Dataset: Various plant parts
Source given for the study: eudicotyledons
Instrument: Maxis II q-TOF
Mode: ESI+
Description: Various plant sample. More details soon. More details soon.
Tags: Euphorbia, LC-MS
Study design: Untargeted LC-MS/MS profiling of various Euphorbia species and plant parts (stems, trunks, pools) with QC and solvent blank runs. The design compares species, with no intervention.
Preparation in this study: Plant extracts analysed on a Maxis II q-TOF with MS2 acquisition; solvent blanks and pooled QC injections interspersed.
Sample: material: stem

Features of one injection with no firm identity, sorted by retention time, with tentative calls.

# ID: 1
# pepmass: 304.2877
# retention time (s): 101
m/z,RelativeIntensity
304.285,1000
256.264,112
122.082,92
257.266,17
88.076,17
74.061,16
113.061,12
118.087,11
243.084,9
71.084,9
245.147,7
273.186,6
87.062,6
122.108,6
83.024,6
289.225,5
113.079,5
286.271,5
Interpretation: Best ion formula, uncertain: C17H38NO3+. A better scan would help confirm this.
Peaks:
  304.285: C17H38NO3+ (precursor)
  286.271: C17H36NO2+ (H2O lost)
  256.264: C16H34NO+ (CH4O2 lost)
  122.082: C4H12NO3+
  118.087: C5H12NO2+
  113.061: C6H9O2+
  88.076: C4H10NO+
  74.061: C3H8NO+
  71.084: C5H11+

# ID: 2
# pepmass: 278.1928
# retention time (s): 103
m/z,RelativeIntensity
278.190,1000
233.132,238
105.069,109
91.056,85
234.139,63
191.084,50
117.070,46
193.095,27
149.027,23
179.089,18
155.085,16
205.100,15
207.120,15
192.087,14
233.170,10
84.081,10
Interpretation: Best ion formula, uncertain: C20H24N+. A better scan would help confirm this.
Peaks:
  278.190: C20H24N+ (precursor)
  233.132: C18H17+ (C2H7N lost)
  205.100: C16H13+ (C4H11N lost)
  191.084: C15H11+ (C5H13N lost)
  155.085: C12H11+
  117.070: C9H9+
  105.069: C8H9+
  91.056: C7H7+
  84.081: C5H10N+

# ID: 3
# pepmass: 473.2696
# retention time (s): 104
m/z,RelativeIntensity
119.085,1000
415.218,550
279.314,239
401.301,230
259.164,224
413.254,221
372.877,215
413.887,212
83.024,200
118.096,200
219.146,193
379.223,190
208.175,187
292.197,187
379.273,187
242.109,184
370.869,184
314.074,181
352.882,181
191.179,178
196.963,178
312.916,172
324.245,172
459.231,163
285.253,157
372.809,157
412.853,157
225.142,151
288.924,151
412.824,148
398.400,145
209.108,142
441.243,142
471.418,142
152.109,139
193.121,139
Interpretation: Losses from the precursor: CH4O to 441.243. Fragments with one fitting formula: 118.096 C4H12N3O+, 83.024 C3H3N2O+.

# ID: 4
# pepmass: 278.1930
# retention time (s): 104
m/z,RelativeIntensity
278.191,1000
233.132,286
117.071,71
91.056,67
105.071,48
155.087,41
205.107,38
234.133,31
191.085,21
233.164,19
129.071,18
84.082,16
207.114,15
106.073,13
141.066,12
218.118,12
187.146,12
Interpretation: Best ion formula, uncertain: C20H24N+. A better scan would help confirm this.
Peaks:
  278.191: C20H24N+ (precursor)
  233.132: C18H17+ (C2H7N lost)
  207.114: C16H15+ (C4H9N lost)
  191.085: C15H11+ (C5H13N lost)
  187.146: C14H19+ (C6H5N lost)
  129.071: C10H9+
  117.071: C9H9+
  105.071: C8H9+
  84.082: C5H10N+

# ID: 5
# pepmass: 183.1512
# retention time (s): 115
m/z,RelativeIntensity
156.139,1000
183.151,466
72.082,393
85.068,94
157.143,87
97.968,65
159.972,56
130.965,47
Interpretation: Ion C10H19N2O+, likely [M+H]+ of C10H18N2O; structure open. A better scan would help confirm this.
Peaks:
  183.151: C10H19N2O+ (precursor)
  156.139: C9H18NO+ (HCN lost)
  72.082: C4H10N+

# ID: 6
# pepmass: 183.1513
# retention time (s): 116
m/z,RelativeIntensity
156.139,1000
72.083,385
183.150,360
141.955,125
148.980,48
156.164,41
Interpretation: Ion C10H19N2O+, likely [M+H]+ of C10H18N2O; structure open. A better scan would help confirm this.
Possible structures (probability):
  N-(1-cyano-2-methylpropyl)-3-methylbutanamide, CC(C)CC(=O)NC(C#N)C(C)C as [M+H]+ 7%
  Valrocemide, CCCC(CCC)C(=O)NCC(N)=O as [M+H-H2O]+ 3%
  N-(1-cyano-2-methylpropyl)-2,2-dimethylpropanamide, CC(C)C(C#N)NC(=O)C(C)(C)C as [M+H]+ 3%
  not listed 87%
Peaks:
  183.150: C10H19N2O+ (precursor)
  156.139: C9H18NO+ (HCN lost)

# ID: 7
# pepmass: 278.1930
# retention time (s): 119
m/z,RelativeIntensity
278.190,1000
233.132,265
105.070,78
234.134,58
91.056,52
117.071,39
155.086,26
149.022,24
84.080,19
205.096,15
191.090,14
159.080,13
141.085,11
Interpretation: Best ion formula, uncertain: C20H24N+. A better scan would help confirm this.
Peaks:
  278.190: C20H24N+ (precursor)
  233.132: C18H17+ (C2H7N lost)
  155.086: C12H11+
  117.071: C9H9+
  105.070: C8H9+
  91.056: C7H7+
  84.080: C5H10N+

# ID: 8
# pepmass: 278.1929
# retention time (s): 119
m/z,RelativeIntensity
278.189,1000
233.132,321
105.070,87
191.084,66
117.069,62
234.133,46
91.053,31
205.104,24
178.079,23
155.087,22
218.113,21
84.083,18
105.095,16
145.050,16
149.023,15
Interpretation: Best ion formula, uncertain: C20H24N+. A better scan would help confirm this.
Peaks:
  278.189: C20H24N+ (precursor)
  233.132: C18H17+ (C2H7N lost)
  191.084: C15H11+ (C5H13N lost)
  155.087: C12H11+
  117.069: C9H9+
  105.070: C8H9+
  91.053: C7H7+

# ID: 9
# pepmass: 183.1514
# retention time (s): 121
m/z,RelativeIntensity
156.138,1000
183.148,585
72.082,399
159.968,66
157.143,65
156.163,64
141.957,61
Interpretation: Ion C10H19N2O+, likely [M+H]+ of C10H18N2O; structure open. A better scan would help confirm this.
Peaks:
  183.148: C10H19N2O+ (precursor)
  156.138: C9H18NO+ (HCN lost)
  72.082: C4H10N+

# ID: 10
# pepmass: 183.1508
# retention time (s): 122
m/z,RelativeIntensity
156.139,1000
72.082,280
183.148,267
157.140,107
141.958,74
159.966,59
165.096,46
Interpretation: Ion C10H19N2O+, likely [M+H]+ of C10H18N2O; structure open. A better scan would help confirm this.
Possible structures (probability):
  N-(1-cyano-2-methylpropyl)-3-methylbutanamide, CC(C)CC(=O)NC(C#N)C(C)C as [M+H]+ 7%
  Valrocemide, CCCC(CCC)C(=O)NCC(N)=O as [M+H-H2O]+ 4%
  N-(1-cyano-2-methylpropyl)-2,2-dimethylpropanamide, CC(C)C(C#N)NC(=O)C(C)(C)C as [M+H]+ 3%
  not listed 86%
Peaks:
  183.148: C10H19N2O+ (precursor)
  156.139: C9H18NO+ (HCN lost)
  72.082: C4H10N+

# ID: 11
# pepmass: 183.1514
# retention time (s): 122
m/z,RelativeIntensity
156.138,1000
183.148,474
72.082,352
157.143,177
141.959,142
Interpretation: Ion C10H19N2O+, likely [M+H]+ of C10H18N2O; structure open. A better scan would help confirm this.
Possible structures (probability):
  N-(1-cyano-2-methylpropyl)-3-methylbutanamide, CC(C)CC(=O)NC(C#N)C(C)C as [M+H]+ 7%
  Valrocemide, CCCC(CCC)C(=O)NCC(N)=O as [M+H-H2O]+ 3%
  N-(1-cyano-2-methylpropyl)-2,2-dimethylpropanamide, CC(C)C(C#N)NC(=O)C(C)(C)C as [M+H]+ 3%
  not listed 87%
Peaks:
  183.148: C10H19N2O+ (precursor)
  156.138: C9H18NO+ (HCN lost)
  72.082: C4H10N+

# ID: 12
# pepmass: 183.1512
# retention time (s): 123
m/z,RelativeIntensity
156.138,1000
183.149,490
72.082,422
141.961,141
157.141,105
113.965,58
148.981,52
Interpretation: Ion C10H19N2O+, likely [M+H]+ of C10H18N2O; structure open. A better scan would help confirm this.
Peaks:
  183.149: C10H19N2O+ (precursor)
  156.138: C9H18NO+ (HCN lost)
  72.082: C4H10N+

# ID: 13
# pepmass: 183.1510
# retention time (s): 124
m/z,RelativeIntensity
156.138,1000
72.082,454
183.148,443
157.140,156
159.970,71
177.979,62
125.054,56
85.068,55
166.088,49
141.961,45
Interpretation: Ion C10H19N2O+, likely [M+H]+ of C10H18N2O; structure open. A better scan would help confirm this.
Peaks:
  183.148: C10H19N2O+ (precursor)
  156.138: C9H18NO+ (HCN lost)
  72.082: C4H10N+

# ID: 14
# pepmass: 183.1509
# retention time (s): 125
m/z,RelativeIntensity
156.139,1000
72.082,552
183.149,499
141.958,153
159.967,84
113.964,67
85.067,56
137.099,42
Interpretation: Ion C10H19N2O+, likely [M+H]+ of C10H18N2O; structure open. A better scan would help confirm this.
Possible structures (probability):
  N-(1-cyano-2-methylpropyl)-3-methylbutanamide, CC(C)CC(=O)NC(C#N)C(C)C as [M+H]+ 7%
  Valrocemide, CCCC(CCC)C(=O)NCC(N)=O as [M+H-H2O]+ 4%
  N-(1-cyano-2-methylpropyl)-2,2-dimethylpropanamide, CC(C)C(C#N)NC(=O)C(C)(C)C as [M+H]+ 3%
  not listed 86%
Peaks:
  183.149: C10H19N2O+ (precursor)
  156.139: C9H18NO+ (HCN lost)
  72.082: C4H10N+

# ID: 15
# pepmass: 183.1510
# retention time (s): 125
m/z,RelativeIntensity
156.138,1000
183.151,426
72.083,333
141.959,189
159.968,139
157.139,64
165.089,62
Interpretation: Ion C10H19N2O+, likely [M+H]+ of C10H18N2O; structure open. A better scan would help confirm this.
Peaks:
  183.151: C10H19N2O+ (precursor)
  156.138: C9H18NO+ (HCN lost)

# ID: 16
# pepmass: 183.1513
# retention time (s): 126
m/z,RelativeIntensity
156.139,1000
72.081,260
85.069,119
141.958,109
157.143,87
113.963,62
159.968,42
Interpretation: Ion C10H19N2O+, likely [M+H]+ of C10H18N2O; structure open. A better scan would help confirm this.
Peaks:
  156.139: C9H18NO+ (HCN lost)
  72.081: C4H10N+
